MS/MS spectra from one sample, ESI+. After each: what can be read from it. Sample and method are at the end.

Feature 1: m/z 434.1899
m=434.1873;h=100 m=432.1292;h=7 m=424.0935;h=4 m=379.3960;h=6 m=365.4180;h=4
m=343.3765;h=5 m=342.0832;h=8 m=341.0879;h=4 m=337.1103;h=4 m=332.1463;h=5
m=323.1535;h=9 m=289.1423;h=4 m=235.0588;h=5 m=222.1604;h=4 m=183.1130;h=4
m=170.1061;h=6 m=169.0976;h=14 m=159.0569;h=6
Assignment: Likely formula C17H31N5O4S2 ([M+H]+, ion C17H32N5O4S2+). A better scan would help confirm this. Observed at 32 s.
Peak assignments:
434.1873: precursor
332.1463: C14H26N3O2S2+ (C3H6N2O2 lost)
323.1535: C15H23N4O2S+ (C2H9NO2S lost)
289.1423: C13H25N2OS2+ (C4H7N3O3 lost)
222.1604: C12H20N3O+
183.1130: C9H15N2O2+
169.0976: C8H13N2O2+

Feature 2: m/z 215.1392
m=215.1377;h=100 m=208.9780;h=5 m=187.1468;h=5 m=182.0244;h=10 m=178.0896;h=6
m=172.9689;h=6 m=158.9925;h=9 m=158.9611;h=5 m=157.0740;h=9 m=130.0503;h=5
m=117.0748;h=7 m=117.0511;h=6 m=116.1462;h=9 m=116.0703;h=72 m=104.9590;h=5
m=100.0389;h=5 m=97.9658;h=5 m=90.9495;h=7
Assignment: Best ion formula, uncertain: C10H19N2O3+. Observed at 32 s.
Peak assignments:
215.1377: precursor
130.0503: C5H8NO3+ (C5H11N lost)
116.0703: C5H10NO2+ (C5H9NO lost)
100.0389: C4H6NO2+ (C6H13NO lost)

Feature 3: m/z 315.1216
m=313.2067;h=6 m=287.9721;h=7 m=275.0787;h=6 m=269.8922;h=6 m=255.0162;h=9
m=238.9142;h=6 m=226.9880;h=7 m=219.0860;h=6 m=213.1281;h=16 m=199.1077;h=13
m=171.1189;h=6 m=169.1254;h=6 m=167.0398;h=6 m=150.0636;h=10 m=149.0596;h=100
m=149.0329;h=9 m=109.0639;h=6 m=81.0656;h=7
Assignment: Likely Diethylene glycol dibenzoate, O=C(OCCOCCOC(=O)c1ccccc1)c1ccccc1 (C18H18O5, [M+H]+). A better scan would help confirm this. Observed at 37 s.
Chance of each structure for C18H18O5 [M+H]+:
Diethylene glycol dibenzoate, O=C(OCCOCCOC(=O)c1ccccc1)c1ccccc1: 0.86
not listed: 0.14
Peak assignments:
213.1281: C15H17O+ (C3H2O4 lost)
149.0596: C9H9O2+ (C9H10O3 lost)
109.0639: C7H9O+

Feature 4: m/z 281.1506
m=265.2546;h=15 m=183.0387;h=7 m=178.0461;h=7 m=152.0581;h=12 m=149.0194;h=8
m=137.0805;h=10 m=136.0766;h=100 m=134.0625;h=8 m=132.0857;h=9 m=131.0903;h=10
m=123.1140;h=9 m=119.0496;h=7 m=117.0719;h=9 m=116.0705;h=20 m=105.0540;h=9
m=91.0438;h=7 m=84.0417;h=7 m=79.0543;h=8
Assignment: Likely formula C14H20N2O4 ([M+H]+, ion C14H21N2O4+). A better scan would help confirm this. Observed at 43 s.
Chance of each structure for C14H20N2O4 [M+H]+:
Tyrosyl-Valine, CC(C)C(NC(=O)C(N)Cc1ccc(O)cc1)C(=O)O: 0.08
CCCC(NC(=O)C(N)Cc1ccc(O)cc1)C(=O)O (in silico): 0.05
not listed: 0.87
Peak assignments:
183.0387: C7H7N2O4+ (C7H14 lost)
136.0766: C8H10NO+ (C6H11NO3 lost)
119.0496: C8H7O+ (C6H14N2O3 lost)
116.0705: C5H10NO2+ (C9H11NO2 lost)
105.0540: C4H9O3+ (C10H12N2O lost)
79.0543: C6H7+

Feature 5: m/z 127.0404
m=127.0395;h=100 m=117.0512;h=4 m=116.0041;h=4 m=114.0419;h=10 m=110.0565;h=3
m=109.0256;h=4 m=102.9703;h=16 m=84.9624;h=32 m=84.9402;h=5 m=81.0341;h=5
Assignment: Reads as inorganic or metal-containing ion. Observed at 44 s.

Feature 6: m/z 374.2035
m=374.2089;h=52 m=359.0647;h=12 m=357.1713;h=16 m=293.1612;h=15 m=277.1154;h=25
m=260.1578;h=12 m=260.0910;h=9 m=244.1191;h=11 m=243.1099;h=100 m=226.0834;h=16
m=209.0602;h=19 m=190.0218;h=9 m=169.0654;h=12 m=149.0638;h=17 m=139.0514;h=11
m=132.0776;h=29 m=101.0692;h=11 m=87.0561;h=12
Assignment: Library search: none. Candidate ion formulas, none certain: C15H28N5O6+, score 0.11. By mass alone: 87.0561 C3H7N2O+. Observed at 44 s.

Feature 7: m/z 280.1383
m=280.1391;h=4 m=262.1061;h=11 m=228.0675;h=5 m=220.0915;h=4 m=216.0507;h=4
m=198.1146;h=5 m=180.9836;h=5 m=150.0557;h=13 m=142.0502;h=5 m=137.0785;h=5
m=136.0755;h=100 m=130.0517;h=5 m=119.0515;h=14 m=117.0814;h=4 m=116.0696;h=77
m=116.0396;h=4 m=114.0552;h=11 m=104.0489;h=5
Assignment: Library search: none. Candidate ion formulas, none certain: C11H22NO7+, score 0.40; C15H22NO2S+, score 0.10. By mass alone: 116.0696 C5H10NO2+, 114.0552 C5H8NO2+. Observed at 44 s.

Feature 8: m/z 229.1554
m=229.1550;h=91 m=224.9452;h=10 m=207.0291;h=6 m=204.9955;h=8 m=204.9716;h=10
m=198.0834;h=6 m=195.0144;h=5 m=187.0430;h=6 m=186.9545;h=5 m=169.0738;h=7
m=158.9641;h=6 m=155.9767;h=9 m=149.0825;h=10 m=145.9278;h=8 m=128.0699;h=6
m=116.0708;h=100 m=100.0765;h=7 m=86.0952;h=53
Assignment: Likely formula C11H20N2O3 ([M+H]+, ion C11H21N2O3+). A better scan would help confirm this. Observed at 51 s.
Chance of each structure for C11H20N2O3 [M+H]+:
H-Ile-Pro-OH, CCC(C)C(N)C(=O)N1CCCC1C(=O)O: 0.17
Leucylproline, CC(C)CC(N)C(=O)N1CCCC1C(=O)O: 0.13
not listed: 0.70
Peak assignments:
229.1550: precursor
128.0699: C6H10NO2+ (C5H11NO lost)
116.0708: C5H10NO2+ (C6H11NO lost)
100.0765: C5H10NO+ (C6H11NO2 lost)
86.0952: C5H12N+ (C6H9NO3 lost)

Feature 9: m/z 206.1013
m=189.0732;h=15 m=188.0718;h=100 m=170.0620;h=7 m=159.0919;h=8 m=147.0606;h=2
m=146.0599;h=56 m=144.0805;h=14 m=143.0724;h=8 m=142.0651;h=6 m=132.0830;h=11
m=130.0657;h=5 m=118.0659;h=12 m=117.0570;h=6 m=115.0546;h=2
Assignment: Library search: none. Formula: undetermined. By mass alone: 144.0805 C10H10N+, 118.0659 C8H8N+. Observed at 59 s.

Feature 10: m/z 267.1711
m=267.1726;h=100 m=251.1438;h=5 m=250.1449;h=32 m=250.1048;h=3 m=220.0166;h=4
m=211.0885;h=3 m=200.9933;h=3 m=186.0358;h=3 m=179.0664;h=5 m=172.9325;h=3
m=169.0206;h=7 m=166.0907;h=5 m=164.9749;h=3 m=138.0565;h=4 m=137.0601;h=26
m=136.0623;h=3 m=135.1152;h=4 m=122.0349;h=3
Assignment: Likely formula C14H22N2O3 ([M+H]+, ion C14H23N2O3+). Observed at 60 s.
Chance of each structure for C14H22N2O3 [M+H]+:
COc1cc(CCC(=O)NCCCCN)ccc1O: 0.20
not listed: 0.80
Peak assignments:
267.1726: precursor
250.1449: C14H20NO3+ (NH3 lost)
137.0601: C8H9O2+ (C6H14N2O lost)

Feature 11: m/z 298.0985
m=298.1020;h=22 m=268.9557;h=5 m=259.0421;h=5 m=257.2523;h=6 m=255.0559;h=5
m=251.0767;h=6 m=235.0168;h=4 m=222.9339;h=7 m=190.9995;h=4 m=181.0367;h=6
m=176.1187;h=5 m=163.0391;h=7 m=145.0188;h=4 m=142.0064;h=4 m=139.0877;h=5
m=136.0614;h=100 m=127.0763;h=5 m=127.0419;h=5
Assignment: Likely formula C11H15N5O3S ([M+H]+, ion C11H16N5O3S+). A better scan would help confirm this. Observed at 66 s.
Peak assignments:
255.0559: C9H11N4O3S+ (C2H5N lost)
181.0367: C6H5N4O3+ (C5H11NS lost)
176.1187: C10H14N3+ (CH2N2O3S lost)
142.0064: C4H4N3OS+ (C7H12N2O2 lost)
139.0877: C7H11N2O+ (C4H5N3O2S lost)
136.0614: C5H6N5+ (C6H10O3S lost)
127.0763: C7H11O2+ (C4H5N5OS lost)

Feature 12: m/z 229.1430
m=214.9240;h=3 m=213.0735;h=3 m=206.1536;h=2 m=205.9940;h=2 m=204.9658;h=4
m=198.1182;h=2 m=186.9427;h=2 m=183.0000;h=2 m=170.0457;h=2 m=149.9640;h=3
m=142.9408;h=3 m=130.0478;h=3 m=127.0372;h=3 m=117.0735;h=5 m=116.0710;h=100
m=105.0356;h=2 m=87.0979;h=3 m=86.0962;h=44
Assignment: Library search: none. Formula: undetermined. By mass alone: 86.0962 C5H12N+. Commonly read as 86.0962 (leucine or isoleucine immonium), though other structures fit. Observed at 69 s.

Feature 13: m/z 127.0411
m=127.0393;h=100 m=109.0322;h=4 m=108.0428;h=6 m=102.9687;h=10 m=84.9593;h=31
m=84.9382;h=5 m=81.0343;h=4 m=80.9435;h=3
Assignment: Reads as inorganic or metal-containing ion. A better scan would help confirm this. Observed at 72 s.

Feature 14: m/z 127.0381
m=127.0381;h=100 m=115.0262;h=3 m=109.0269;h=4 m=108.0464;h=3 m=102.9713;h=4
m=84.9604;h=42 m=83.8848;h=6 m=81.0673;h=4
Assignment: Reads as inorganic or metal-containing ion. Observed at 75 s.

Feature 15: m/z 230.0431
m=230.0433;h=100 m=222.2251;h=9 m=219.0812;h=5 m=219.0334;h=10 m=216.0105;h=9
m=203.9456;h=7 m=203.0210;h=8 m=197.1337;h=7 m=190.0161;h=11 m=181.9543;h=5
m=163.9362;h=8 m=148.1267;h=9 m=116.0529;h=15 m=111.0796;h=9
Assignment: Best ion formula, uncertain: C10H9NNaO4+. This ion alone may not settle the call. Observed at 90 s.

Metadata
Organism: Homo sapiens
Instrument: impact
Sample metadata: clinical group: healthy; material: feces; time: day 12; extract: ethanol-water (9:1); method: C18 reverse phase, ESI positive, Maxis Impact HD
Project: Malawi Legume Study
Keywords: Stool, metabolomics
